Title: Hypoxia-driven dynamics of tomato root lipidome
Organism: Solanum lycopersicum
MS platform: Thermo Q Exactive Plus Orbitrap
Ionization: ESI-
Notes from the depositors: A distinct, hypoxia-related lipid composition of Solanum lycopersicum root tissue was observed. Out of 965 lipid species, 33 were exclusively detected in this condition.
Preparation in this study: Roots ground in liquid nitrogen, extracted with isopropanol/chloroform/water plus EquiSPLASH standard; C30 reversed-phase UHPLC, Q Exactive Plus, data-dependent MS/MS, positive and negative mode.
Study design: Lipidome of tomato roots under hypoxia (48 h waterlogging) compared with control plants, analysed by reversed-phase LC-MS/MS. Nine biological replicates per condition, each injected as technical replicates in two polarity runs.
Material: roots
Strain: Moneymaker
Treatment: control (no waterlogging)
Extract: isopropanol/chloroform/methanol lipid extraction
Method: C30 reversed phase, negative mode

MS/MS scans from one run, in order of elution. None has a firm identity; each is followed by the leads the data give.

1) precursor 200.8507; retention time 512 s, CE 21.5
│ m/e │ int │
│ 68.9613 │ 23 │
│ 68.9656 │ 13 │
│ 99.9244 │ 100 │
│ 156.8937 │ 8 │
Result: Likely inorganic or metal-containing ion. Confidence 0.80. The spectrum may be mixed.

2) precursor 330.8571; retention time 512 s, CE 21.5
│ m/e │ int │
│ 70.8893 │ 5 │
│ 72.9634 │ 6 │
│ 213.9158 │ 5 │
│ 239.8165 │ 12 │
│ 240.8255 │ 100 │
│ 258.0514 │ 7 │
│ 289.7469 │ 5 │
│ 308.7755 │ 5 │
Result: Likely inorganic or metal-containing ion. A better scan would help confirm this. Confidence 0.78.

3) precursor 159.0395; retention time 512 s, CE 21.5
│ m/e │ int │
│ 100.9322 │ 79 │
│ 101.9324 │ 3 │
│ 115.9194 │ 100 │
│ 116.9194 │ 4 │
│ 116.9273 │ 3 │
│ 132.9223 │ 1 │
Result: Likely inorganic or metal-containing ion. Confidence 0.80. The spectrum may be mixed.

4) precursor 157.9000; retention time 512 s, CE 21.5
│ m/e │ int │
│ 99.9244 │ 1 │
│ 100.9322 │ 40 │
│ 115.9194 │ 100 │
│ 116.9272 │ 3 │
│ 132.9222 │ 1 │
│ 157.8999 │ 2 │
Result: Likely inorganic or metal-containing ion. Confidence 0.80.

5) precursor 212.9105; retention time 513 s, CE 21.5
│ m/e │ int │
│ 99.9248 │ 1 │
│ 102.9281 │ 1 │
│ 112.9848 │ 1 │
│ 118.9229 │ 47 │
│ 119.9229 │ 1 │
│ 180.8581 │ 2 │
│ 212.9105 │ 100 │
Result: Likely inorganic or metal-containing ion. Confidence 0.80.

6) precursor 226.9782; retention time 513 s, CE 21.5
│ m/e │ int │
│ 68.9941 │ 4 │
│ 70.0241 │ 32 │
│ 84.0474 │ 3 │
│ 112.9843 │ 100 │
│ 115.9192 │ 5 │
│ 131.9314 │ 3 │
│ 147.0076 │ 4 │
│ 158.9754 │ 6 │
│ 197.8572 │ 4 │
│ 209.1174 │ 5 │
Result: Likely inorganic or metal-containing ion. A better scan would help confirm this. Confidence 0.78.

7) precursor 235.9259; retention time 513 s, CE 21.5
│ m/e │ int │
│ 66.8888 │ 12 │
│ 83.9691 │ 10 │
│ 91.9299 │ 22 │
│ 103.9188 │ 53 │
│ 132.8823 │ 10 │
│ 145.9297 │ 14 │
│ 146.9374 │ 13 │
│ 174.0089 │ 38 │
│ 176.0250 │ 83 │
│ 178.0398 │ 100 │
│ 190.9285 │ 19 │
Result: Likely inorganic or metal-containing ion. Confidence 0.80.

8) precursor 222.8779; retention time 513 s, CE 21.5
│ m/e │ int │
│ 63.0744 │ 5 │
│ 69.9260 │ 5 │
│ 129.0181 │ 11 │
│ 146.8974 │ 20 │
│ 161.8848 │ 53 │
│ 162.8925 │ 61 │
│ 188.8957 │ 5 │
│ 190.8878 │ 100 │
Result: Likely inorganic or metal-containing ion. Confidence 0.80.
